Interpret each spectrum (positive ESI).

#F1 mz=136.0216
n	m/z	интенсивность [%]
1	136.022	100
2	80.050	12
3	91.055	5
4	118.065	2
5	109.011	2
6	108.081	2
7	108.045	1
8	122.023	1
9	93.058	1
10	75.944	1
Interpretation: Ion formula C7H6NS+; adduct and structure open. Observed at 1.8 min.

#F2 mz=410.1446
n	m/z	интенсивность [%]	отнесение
1	248.092	100	C13H14NO4+ loss of C6H10O5
2	206.081	26	C11H12NO3+
3	85.029	8	C4H5O2+
4	303.313	6
5	303.349	5
6	84.121	5
Interpretation: Likely formula C19H23NO9 ([M+H]+, ion C19H24NO9+). Estimated probability 0.88. Observed at 2.0 min.

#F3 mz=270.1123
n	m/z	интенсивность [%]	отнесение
1	270.112	100	C16H16NO3+ (precursor)
2	224.107	96	C15H14NO+ loss of CH2O2
3	252.101	86
4	242.118	14	C15H16NO2+ loss of CO
5	224.267	13
6	78.038	6
Interpretation: Likely formula C16H15NO3 ([M+H]+, ion C16H16NO3+). Estimated probability 0.86. Observed at 2.0 min.
Ranked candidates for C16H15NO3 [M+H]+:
- N-Benzoyl-l-phenylalanine, O=C(NC(Cc1ccccc1)C(=O)O)c1ccccc1: 0.17
- CC1OC(=O)C2=C1N1CCc3ccccc3C1CC2=O: 0.04
- other: 0.79

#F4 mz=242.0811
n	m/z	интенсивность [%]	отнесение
1	196.076	100	C13H10NO+ loss of CH2O2
2	224.071	56	C14H10NO2+ loss of H2O
3	242.080	25	C14H12NO3+ (precursor)
4	224.263	17
5	224.050	6
Interpretation: Likely formula C14H11NO3 ([M+H]+, ion C14H12NO3+). Estimated probability 0.77. Observed at 2.1 min.
Ranked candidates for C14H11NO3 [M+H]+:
- 2-(5H-chromeno[2,3-b]pyridin-7-yl)acetic acid, O=C(O)Cc1ccc2c(c1)Cc1cccnc1O2: 0.25
- Clostrindolin, Cc1oc(=O)c(-c2c[nH]c3ccccc23)cc1O: 0.04
- Inubosin C, OCc1cc(O)c2nc3c(O)cccc3cc2c1: 0.03
- other: 0.68

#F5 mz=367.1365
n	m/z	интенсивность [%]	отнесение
1	205.083	100	C10H14NaO3+ loss of C6H10O5
2	169.076	35
3	343.080	13
4	224.147	13
5	224.171	11
6	185.042	8	C6H10NaO5+ loss of C10H14O3
7	205.050	7
8	231.895	5
9	76.894	5
10	51.035	5
Interpretation: Ion formula probably C16H24NaO8+. This scan alone may not settle the call. Estimated probability 0.80. Observed at 2.2 min.

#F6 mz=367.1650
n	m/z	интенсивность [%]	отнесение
1	169.076	100	C11H9N2+ loss of C10H14O4
2	367.165	69	C21H23N2O4+ (precursor)
3	343.076	15
4	95.049	10	C6H7O+
5	205.084	8
6	303.329	6
7	72.992	5	C2HO3+
8	182.011	5
9	83.050	4	C5H7O+
10	65.019	4
11	255.111	4
12	132.992	4
Interpretation: Ion formula probably C21H23N2O4+. Estimated probability 0.55. Observed at 2.2 min.

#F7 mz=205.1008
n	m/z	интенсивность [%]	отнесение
1	107.050	100	C7H7O+ loss of CH10N2OS
2	128.071	40	C6H10NO2+ loss of C2H7NS
3	149.075	12	C5H13N2OS+ loss of C3H4O
4	86.060	11	C4H8NO+ loss of C4H9NOS
5	57.034	10	C3H5O+ loss of C5H12N2OS
6	72.045	9	C3H6NO+ loss of C5H11NOS
7	132.048	7	C5H10NOS+ loss of C3H7NO
8	205.101	7	C8H17N2O2S+ (precursor)
9	78.038	6	C2H8NS+ loss of C6H9NO2
10	117.037	6	C5H9OS+ loss of C3H8N2O
11	102.038	6	C4H8NS+ loss of C4H9NO2
Interpretation: Likely formula C8H16N2O2S ([M+H]+, ion C8H17N2O2S+). This scan alone may not settle the call. Estimated probability 0.88. Observed at 2.3 min.

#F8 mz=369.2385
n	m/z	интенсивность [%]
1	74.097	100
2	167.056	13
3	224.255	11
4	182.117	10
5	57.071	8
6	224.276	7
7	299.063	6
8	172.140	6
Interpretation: Candidate ion formulas, none certain: C19H33N2O5+ 0.36. Small ions: 74.097 C4H12N+, 57.071 C4H9+. Observed at 2.4 min.

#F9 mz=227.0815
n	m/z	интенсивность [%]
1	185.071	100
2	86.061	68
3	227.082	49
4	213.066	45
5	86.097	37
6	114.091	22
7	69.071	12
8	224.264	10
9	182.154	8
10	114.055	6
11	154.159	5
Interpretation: Likely formula C13H10N2O2 ([M+H]+, ion C13H11N2O2+). Observed at 2.5 min.

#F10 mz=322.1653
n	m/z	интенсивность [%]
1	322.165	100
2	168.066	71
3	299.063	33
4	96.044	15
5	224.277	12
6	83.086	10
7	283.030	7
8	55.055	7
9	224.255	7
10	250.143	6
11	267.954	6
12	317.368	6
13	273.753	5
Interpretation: Small ions: 168.066 C8H10NO3+, 96.044 C5H6NO+, 83.086 C6H11+, 55.055 C4H7+. Observed at 2.7 min.

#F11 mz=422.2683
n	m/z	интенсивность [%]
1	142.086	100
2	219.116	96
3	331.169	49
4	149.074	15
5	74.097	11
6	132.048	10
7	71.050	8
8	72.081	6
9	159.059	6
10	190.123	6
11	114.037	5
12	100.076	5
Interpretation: Candidate ion formulas, none certain: C19H40N3O5S+ 0.43. Small ions: 142.086 C7H12NO2+, 100.076 C5H10NO+, 74.097 C4H12N+, 72.081 C4H10N+, 71.050 C4H7O+. Observed at 2.8 min.

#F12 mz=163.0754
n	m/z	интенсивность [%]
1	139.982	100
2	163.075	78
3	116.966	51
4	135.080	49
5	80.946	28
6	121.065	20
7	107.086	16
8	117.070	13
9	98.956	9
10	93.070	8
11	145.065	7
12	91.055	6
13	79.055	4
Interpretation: Ion formula C10H11O2+; adduct and structure open. This scan alone may not settle the call. Some main peaks are unassigned, so the spectrum may be mixed. Observed at 2.9 min.

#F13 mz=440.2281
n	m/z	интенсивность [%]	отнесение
1	147.080	100	C10H11O+
2	164.107	26	C10H14NO+
3	119.086	20	C9H11+
4	129.070	18	C10H9+
5	85.029	13	C4H5O2+
6	56.050	12	C3H6N+
7	146.096	11	C10H12N+
8	91.055	8	C7H7+
9	82.066	7	C5H8N+
10	69.034	7	C4H5O+
11	224.284	6
12	127.039	5	C6H7O3+
13	224.261	5
14	121.065	5	C8H9O+
15	69.071	4	C5H9+
Interpretation: Ion formula probably C22H34NO8+. Estimated probability 0.67. Observed at 2.9 min.

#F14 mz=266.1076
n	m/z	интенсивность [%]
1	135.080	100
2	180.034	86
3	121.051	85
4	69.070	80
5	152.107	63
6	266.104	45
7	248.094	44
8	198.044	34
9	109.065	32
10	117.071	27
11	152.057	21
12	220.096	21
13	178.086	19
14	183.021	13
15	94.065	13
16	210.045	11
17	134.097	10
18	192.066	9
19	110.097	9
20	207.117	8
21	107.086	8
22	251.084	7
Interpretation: Candidate ion formulas, none certain: C11H16N5OS+ 0.52. The first would be C11H15N5OS as [M+H]+. Under C11H16N5OS+: fragment formulas: 210.045 C7H8N5OS+, 198.044 C6H8N5OS+, 180.034 C6H6N5S+, 152.107 C9H14NO+, 152.057 C5H6N5O+, 134.097 C9H12N+, 121.051 C5H5N4+, 110.097 C7H12N+, 109.065 C7H9O+, 107.086 C8H11+, 94.065 C6H8N+, 69.070 C5H9+. Mass differences fit C4H8 to 210.045. Observed at 2.9 min.

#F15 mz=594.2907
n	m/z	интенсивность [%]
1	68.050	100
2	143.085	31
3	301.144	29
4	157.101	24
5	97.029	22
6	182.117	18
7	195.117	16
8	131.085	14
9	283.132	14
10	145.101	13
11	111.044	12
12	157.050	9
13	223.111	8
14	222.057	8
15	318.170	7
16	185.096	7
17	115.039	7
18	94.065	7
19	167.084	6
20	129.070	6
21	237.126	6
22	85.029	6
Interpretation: Small ions: 157.101 C12H13+, 157.050 C7H9O4+, 145.101 C11H13+, 143.085 C11H11+, 131.085 C10H11+, 129.070 C10H9+, 115.039 C5H7O3+, 111.044 C6H7O2+, 97.029 C5H5O2+, 94.065 C6H8N+, 85.029 C4H5O2+, 68.050 C4H6N+. Observed at 3.2 min.

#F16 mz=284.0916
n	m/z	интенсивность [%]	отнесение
1	238.086	100
2	172.075	82	C11H10NO+ loss of C5H4O3
3	210.091	56	C14H12NO+ loss of C2H2O3
4	139.039	55	C7H7O3+ loss of C9H7NO
5	111.044	39	C6H7O2+ loss of C10H7NO2
6	266.081	36	C16H12NO3+ loss of H2O
7	182.096	27
8	130.065	23	C9H8N+ loss of C7H6O4
9	144.044	21	C9H6NO+ loss of C7H8O3
10	200.070	21	C12H10NO2+ loss of C4H4O2
11	256.097	14	C15H14NO3+ loss of CO
12	83.049	13	C5H7O+
13	228.102	13	C14H14NO2+ loss of C2O2
14	55.018	11	C3H3O+
15	284.088	9
16	224.267	8
17	167.072	8
18	182.059	7	C12H8NO+ loss of C4H6O3
19	194.096	7	C14H12N+ loss of C2H2O4
20	125.055	6
21	67.055	6	C5H7+
22	202.209	6
Interpretation: Likely formula C16H13NO4 ([M+H]+, ion C16H14NO4+). Class: Indoles and derivatives. Estimated probability 0.95. Observed at 3.2 min.

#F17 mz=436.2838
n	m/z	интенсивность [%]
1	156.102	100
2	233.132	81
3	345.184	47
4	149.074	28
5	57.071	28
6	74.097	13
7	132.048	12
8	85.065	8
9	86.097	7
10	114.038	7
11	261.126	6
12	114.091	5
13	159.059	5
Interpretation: Small ions: 156.102 C8H14NO2+, 86.097 C5H12N+, 85.065 C5H9O+, 74.097 C4H12N+, 57.071 C4H9+. Observed at 3.3 min.

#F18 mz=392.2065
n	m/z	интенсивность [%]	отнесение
1	182.118	100	C10H16NO2+
2	109.065	22	C7H9O+
3	136.112	20	C9H14N+
4	119.086	18	C9H11+
5	164.107	13	C10H14NO+
6	95.049	12	C6H7O+
7	147.081	12	C10H11O+
8	165.091	11	C10H13O2+
9	151.075	11	C9H11O2+
10	233.129	10
11	222.180	9
12	108.081	8	C7H10N+
13	81.070	8	C6H9+
14	105.071	8	C8H9+
15	133.065	7	C9H9O+
16	206.118	7	C12H16NO2+ loss of C9H14O4
17	162.090	7
18	152.071	5	C8H10NO2+
19	94.066	5	C6H8N+
20	91.055	4	C7H7+
21	136.101	4
22	112.059	4
Interpretation: Ion formula probably C21H30NO6+. Estimated probability 0.77. Observed at 3.4 min.

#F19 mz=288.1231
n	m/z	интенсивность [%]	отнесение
1	288.123	100	C16H18NO4+ (precursor)
2	246.112	37	C14H16NO3+ loss of C2H2O
3	219.808	25
4	260.128	10	C15H18NO3+ loss of CO
5	190.123	8	C12H16NO+ loss of C4H2O3
6	242.116	6
7	200.108	6	C13H14NO+ loss of C3H4O3
8	148.112	4	C10H14N+ loss of C6H4O4
9	159.850	4
10	69.972	3
Interpretation: Likely formula C16H17NO4 ([M+H]+, ion C16H18NO4+). Estimated probability 0.86. Observed at 3.4 min.

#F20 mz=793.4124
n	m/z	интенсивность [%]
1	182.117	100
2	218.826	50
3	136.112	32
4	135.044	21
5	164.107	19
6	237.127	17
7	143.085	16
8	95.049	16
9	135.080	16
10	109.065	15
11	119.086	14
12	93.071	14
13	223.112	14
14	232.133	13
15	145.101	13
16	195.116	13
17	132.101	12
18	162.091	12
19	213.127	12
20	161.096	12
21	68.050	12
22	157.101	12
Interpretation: Small ions: 164.107 C10H14NO+, 157.101 C12H13+, 145.101 C11H13+, 143.085 C11H11+, 136.112 C9H14N+, 135.080 C9H11O+, 119.086 C9H11+, 109.065 C7H9O+, 95.049 C6H7O+, 93.071 C7H9+, 68.050 C4H6N+. Observed at 3.4 min.

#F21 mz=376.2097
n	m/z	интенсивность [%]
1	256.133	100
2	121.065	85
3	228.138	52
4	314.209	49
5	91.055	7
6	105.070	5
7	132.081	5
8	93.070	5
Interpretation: Candidate ion formulas, none certain: C19H31NNaO5+ 0.13. Small ions: 132.081 C9H10N+, 121.065 C8H9O+, 105.070 C8H9+, 91.055 C7H7+. Observed at 3.7 min.

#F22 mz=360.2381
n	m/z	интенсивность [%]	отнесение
1	74.097	100	C4H12N+
2	219.794	45
3	57.071	14	C4H9+
4	93.880	8
5	81.079	6
Interpretation: Ion formula probably C18H34NO6+. Estimated probability 0.81. Observed at 3.8 min.

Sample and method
The study covers: Botrytis cinerea, Bacillus subtilis
Instrument: Q Exactive HF
Preparation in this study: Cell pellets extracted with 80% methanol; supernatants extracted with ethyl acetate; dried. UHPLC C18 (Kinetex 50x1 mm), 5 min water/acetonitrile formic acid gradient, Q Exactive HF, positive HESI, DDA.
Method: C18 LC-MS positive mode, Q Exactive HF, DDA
Title: Botrytis-Bacillus - Interaction
